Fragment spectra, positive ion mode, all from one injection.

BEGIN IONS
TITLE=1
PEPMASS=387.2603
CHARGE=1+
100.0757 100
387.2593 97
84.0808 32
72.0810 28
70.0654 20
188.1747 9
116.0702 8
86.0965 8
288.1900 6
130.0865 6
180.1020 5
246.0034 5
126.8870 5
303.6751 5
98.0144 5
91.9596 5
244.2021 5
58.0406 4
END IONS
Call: Ion C18H35N4O5+, likely [M+H]+ of C18H34N4O5; structure open. This scan alone may not settle the call. It comes off at 35 s.
Peak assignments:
70.0654: C4H8N+
72.0810: C4H10N+
84.0808: C5H10N+
86.0965: C5H12N+
100.0757: C5H10NO+
116.0702: C5H10NO2+
130.0865: C6H12NO2+
180.1020: C10H14NO2+
188.1747: C9H22N3O+
244.2021: C12H26N3O2+
387.2593: C18H35N4O5+ precursor

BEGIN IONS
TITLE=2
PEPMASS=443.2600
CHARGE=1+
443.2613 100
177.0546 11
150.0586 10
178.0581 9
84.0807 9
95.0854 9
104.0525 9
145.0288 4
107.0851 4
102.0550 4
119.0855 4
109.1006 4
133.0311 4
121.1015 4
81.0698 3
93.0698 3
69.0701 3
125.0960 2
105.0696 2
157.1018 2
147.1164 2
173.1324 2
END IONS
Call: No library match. Formula: undetermined. Low-mass fragments fit 173.1324 C13H17+, 157.1018 C12H13+, 147.1164 C11H15+, 125.0960 C8H13O+, 121.1015 C9H13+, 119.0855 C9H11+, 109.1006 C8H13+, 107.0851 C8H11+, 105.0696 C8H9+, 102.0550 C4H8NO2+, 95.0854 C7H11+, 93.0698 C7H9+, 84.0807 C5H10N+, 81.0698 C6H9+, 69.0701 C5H9+. Possible markers: 84.0807 (lysine or pipecolate immonium). It comes off at 225 s.

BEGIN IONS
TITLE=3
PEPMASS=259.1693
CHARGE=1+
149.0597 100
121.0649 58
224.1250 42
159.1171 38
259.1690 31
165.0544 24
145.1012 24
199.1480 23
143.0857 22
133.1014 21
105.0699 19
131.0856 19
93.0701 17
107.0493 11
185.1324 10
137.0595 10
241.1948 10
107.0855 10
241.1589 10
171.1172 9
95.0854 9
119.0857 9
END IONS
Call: Tentative composition C17H23O2+. It comes off at 264 s.
Peak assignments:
93.0701: C7H9+
95.0854: C7H11+
105.0699: C8H9+
107.0493: C7H7O+
107.0855: C8H11+
119.0857: C9H11+
121.0649: C8H9O+
131.0856: C10H11+
133.1014: C10H13+
137.0595: C8H9O2+
143.0857: C11H11+
145.1012: C11H13+
149.0597: C9H9O2+
159.1171: C12H15+
171.1172: C13H15+ (C4H8O2 lost)
185.1324: C14H17+ (C3H6O2 lost)
199.1480: C15H19+ (C2H4O2 lost)
241.1589: C17H21O+ (H2O lost)
259.1690: C17H23O2+ precursor

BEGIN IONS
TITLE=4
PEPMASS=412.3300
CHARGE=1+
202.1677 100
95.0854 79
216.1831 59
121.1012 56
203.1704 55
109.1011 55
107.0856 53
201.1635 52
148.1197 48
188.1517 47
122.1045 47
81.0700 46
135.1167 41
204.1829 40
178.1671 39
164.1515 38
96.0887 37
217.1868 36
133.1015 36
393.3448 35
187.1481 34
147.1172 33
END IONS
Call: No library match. Formula: undetermined. Low-mass fragments fit 147.1172 C11H15+, 135.1167 C10H15+, 133.1015 C10H13+, 121.1012 C9H13+, 109.1011 C8H13+, 107.0856 C8H11+, 95.0854 C7H11+, 81.0700 C6H9+. It comes off at 485 s.

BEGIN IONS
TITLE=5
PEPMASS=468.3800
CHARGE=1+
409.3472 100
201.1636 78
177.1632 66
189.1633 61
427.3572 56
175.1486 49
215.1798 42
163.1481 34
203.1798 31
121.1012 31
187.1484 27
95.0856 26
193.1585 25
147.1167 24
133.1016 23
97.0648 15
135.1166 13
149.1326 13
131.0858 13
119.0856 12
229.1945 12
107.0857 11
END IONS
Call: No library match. Formula: undetermined. Low-mass fragments fit 163.1481 C12H19+, 149.1326 C11H17+, 147.1167 C11H15+, 135.1166 C10H15+, 133.1016 C10H13+, 131.0858 C10H11+, 121.1012 C9H13+, 119.0856 C9H11+, 107.0857 C8H11+, 97.0648 C6H9O+, 95.0856 C7H11+. It comes off at 487 s.

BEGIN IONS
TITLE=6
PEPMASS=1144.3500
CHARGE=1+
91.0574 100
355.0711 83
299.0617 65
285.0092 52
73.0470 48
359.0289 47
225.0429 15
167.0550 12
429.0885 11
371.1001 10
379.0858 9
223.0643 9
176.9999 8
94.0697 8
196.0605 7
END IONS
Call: Reads as siloxane background ion. It comes off at 546 s.

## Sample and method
Sample origin: Mus musculus
MS platform: Q Exactive
Preparation in this study: Stool extracted with methanol-water (1:1); LC-MS/MS on Q Exactive, C18 reverse phase column, positive mode, sulfa drug internal standards.
This injection: latitude and longitude as deposited: 42.06 N, 87.67 W; method: C18 reverse phase, positive mode, Q Exactive; material: stool; sleep: ad libitum; treatment: MV; extract: methanol-water (1:1); strain: C57BL/6N; time: pre sleep deprivation
Study: ONR Primary - Stool
Keywords: sleep, GNPS, ONR, Stool, Metabolomics
